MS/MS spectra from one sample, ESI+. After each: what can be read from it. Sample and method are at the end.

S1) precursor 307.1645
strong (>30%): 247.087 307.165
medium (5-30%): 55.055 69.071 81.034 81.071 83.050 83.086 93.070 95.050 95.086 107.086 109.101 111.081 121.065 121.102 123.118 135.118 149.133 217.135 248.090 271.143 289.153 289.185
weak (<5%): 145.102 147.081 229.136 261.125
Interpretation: Fragments with one fitting formula: 149.133 C11H17+, 135.118 C10H15+, 123.118 C9H15+, 121.102 C9H13+, 121.065 C8H9O+, 111.081 C7H11O+, 109.101 C8H13+, 107.086 C8H11+, 95.086 C7H11+, 93.070 C7H9+, 83.086 C6H11+, 83.050 C5H7O+, 81.071 C6H9+, 81.034 C5H5O+. Retention time: 10.5 min.

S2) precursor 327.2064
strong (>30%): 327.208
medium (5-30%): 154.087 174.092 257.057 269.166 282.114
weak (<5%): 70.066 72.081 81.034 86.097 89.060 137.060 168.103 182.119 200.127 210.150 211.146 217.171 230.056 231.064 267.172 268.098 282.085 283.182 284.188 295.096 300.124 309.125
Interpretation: Likely metal adduct ion. Estimated probability 0.54. Retention time: 10.5 min.

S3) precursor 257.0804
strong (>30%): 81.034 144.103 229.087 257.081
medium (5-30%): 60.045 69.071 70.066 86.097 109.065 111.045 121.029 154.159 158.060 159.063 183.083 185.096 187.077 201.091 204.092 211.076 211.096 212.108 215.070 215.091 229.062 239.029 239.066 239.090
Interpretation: Precursor loses CO to 229.087, C2H2O to 215.070, CH2O2 to 211.076. Fragments with one fitting formula: 111.045 C6H7O2+, 109.065 C7H9O+, 86.097 C5H12N+, 81.034 C5H5O+, 70.066 C4H8N+, 69.071 C5H9+, 60.045 C2H6NO+. Commonly read as 86.097 (leucine or isoleucine immonium), 70.066 (proline immonium), though other structures fit. Retention time: 10.5 min.

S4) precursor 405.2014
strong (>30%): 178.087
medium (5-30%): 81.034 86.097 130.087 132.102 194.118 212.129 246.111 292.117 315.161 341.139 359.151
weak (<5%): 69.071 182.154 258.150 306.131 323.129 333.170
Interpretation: Formula candidates: C21H29N2O6+ (92% of fragment height). The first would be C21H28N2O6 as [M+H]+. If C21H29N2O6+: assigned ions: 359.151 C20H23O6+, 341.139 C20H21O5+, 315.161 C19H23O4+, 212.129 C11H18NO3+, 194.118 C11H16NO2+, 178.087 C10H12NO2+, 132.102 C6H14NO2+, 130.087 C6H12NO2+, 86.097 C5H12N+, 81.034 C5H5O+. Retention time: 10.5 min.

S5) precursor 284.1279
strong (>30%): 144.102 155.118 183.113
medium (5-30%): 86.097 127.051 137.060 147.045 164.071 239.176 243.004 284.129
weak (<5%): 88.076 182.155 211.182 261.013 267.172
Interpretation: Best ion formula, uncertain: C17H18NO3+. Another ion of the same compound would help confirm this. Retention time: 10.5 min.

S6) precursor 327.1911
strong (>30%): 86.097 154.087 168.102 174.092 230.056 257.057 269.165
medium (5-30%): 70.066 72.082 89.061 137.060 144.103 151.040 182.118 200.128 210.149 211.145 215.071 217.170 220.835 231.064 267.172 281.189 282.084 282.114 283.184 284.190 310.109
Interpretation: Best ion formula, uncertain: C16H27N2O5+. Estimated probability 0.54. Retention time: 10.5 min.
Peak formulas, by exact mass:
  70.066 C4H8N+
  72.082 C4H10N+
  86.097 C5H12N+
  89.061 C4H9O2+
  137.060 C8H9O2+
  144.103 C7H14NO2+
  151.040 C8H7O3+
  154.087 C8H12NO2+
  168.102 C9H14NO2+
  174.092 C11H12NO+
  182.118 C10H16NO2+
  200.128 C10H18NO3+
  210.149 C12H20NO2+
  211.145 C11H19N2O2+
  217.170 C14H21N2+
  267.172 C14H23N2O3+

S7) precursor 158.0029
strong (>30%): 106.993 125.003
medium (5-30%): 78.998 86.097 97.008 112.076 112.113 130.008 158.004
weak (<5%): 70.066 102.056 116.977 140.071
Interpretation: No annotation. Retention time: 10.5 min.

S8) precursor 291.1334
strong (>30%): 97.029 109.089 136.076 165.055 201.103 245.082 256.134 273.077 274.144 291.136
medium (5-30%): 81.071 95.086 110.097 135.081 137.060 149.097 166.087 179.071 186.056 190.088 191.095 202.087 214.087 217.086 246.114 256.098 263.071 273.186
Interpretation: Best ion formula, uncertain: C15H19N2O4+. Estimated probability 0.56. Retention time: 10.5 min.
Peak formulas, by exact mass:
  81.071 C6H9+
  95.086 C7H11+
  97.029 C5H5O2+
  110.097 C7H12N+
  135.081 C9H11O+
  136.076 C8H10NO+
  137.060 C8H9O2+
  149.097 C10H13O+
  165.055 C9H9O3+
  166.087 C9H12NO2+
  179.071 C10H11O3+
  186.056 C11H8NO2+
  190.088 C11H12NO2+
  191.095 C11H13NO2+•
  201.103 C12H13N2O+
  202.087 C12H12NO2+
  214.087 C13H12NO2+
  217.086 C13H13O3+
  245.082 C14H13O4+
  246.114 C14H16NO3+
  256.098 C15H14NO3+
  291.136 precursor

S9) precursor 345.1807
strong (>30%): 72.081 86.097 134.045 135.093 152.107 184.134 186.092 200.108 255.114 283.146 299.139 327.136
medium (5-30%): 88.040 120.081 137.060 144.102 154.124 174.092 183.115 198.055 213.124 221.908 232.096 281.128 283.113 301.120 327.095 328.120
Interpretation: Best ion formula, uncertain: C19H25N2O4+. Estimated probability 0.56. Retention time: 10.5 min.
Peak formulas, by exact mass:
  72.081 C4H10N+
  86.097 C5H12N+
  88.040 C3H6NO2+
  120.081 C8H10N+
  134.045 C4H8NO4+
  135.093 C8H11N2+
  137.060 C8H9O2+
  144.102 C7H14NO2+
  152.107 C9H14NO+
  154.124 C9H16NO+
  174.092 C11H12NO+
  184.134 C10H18NO2+
  186.092 C12H12NO+
  198.055 C12H8NO2+
  200.108 C13H14NO+
  213.124 C10H17N2O3+
  255.114 C15H15N2O2+
  283.146 C17H19N2O2+
  301.120 C16H17N2O4+

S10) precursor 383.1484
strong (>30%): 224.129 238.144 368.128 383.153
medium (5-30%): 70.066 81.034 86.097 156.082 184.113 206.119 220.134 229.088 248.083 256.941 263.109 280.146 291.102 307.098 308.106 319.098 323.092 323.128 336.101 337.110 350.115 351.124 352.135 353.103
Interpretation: Likely metal adduct ion. Estimated probability 0.57. Retention time: 10.5 min.

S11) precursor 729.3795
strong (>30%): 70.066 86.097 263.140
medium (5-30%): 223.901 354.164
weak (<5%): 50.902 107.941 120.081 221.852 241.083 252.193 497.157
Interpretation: Fragments with one fitting formula: 86.097 C5H12N+, 70.066 C4H8N+. Commonly read as 86.097 (leucine or isoleucine immonium), 70.066 (proline immonium), though other structures fit. Formula candidates: C35H57N2O14+ (78% of fragment height). Retention time: 10.5 min.

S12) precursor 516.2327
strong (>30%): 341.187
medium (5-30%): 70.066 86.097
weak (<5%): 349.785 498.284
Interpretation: Fragments with one fitting formula: 86.097 C5H12N+, 70.066 C4H8N+. Retention time: 10.5 min.

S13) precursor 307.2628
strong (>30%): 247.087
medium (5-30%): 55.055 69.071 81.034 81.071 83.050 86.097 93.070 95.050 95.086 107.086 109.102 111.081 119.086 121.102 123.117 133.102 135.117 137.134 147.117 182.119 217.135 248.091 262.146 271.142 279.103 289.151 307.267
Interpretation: C20H35O2+; most likely C20H34O2 as [M+H]+. No structure assigned. Retention time: 10.5 min.

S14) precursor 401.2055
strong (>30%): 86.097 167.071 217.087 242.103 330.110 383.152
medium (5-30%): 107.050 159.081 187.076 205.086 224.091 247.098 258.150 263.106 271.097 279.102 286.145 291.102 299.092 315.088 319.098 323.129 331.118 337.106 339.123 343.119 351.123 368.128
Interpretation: Probably not a sample metabolite as such: calcium adduct ion, CaC16H36NO6Na+. Estimated probability 0.53. Retention time: 10.6 min.

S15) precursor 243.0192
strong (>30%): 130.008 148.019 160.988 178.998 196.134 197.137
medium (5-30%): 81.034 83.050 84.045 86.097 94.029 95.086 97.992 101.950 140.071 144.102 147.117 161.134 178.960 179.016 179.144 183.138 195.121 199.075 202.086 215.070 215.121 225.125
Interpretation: Fragments with one fitting formula: 94.029 C5H4NO+, 83.050 C5H7O+. Retention time: 10.5 min.

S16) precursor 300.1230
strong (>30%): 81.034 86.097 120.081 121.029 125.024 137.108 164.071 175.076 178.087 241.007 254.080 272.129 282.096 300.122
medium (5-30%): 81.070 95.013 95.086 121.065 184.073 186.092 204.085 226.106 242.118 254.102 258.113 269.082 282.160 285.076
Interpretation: Best ion formula, uncertain: C17H18NO4+. Estimated probability 0.70. Retention time: 10.5 min.
Peak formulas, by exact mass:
  81.034 C5H5O+
  81.070 C6H9+
  86.097 C5H12N+
  95.013 C5H3O2+
  95.086 C7H11+
  120.081 C8H10N+
  121.029 C7H5O2+
  121.065 C8H9O+
  125.024 C6H5O3+
  164.071 C9H10NO2+
  175.076 C11H11O2+
  178.087 C10H12NO2+
  184.073 C9H12O4+•
  186.092 C12H12NO+
  242.118 C15H16NO2+
  269.082 C16H13O4+
  272.129 C16H18NO3+
  300.122 precursor

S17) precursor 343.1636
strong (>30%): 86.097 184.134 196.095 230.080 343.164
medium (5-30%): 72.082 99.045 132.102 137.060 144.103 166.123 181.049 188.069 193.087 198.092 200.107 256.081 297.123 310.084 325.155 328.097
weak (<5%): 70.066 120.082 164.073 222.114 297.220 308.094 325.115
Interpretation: Precursor loses C2H6O to 297.123. Fragments with one fitting formula: 166.123 C10H16NO+, 144.103 C7H14NO2+, 132.102 C6H14NO2+, 99.045 C5H7O2+, 86.097 C5H12N+, 72.082 C4H10N+. Commonly read as 86.097 (leucine or isoleucine immonium), though other structures fit. Retention time: 10.5 min.

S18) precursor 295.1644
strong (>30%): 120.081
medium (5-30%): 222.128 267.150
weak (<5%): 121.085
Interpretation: Best ion formula, uncertain: C15H23N2O4+. Another ion of the same compound would help confirm this. Estimated probability 0.56. Retention time: 10.5 min.
Peak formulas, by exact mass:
  120.081 C8H10N+

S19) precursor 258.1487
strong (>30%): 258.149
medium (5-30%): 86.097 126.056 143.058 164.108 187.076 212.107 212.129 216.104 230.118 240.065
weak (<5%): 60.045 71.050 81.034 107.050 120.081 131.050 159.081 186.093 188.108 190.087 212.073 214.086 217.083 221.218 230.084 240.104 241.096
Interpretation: Precursor loses C2H4 to 230.118, C3H6 to 216.104, C2H6O to 212.107, C5H8 to 190.087. Fragments with one fitting formula: 164.108 C10H14NO+, 126.056 C6H8NO2+, 107.050 C7H7O+, 86.097 C5H12N+, 81.034 C5H5O+, 71.050 C4H7O+. Commonly read as 86.097 (leucine or isoleucine immonium), though other structures fit. Retention time: 10.5 min.

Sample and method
Source given for the study: cereal vinegar sediment (food)
Instrument: Q Exactive HF-X
Extract: 80% methanol
Material: cereal vinegar sediment
Method: positive mode, HSS T3, Q Exactive HF-X
Dataset: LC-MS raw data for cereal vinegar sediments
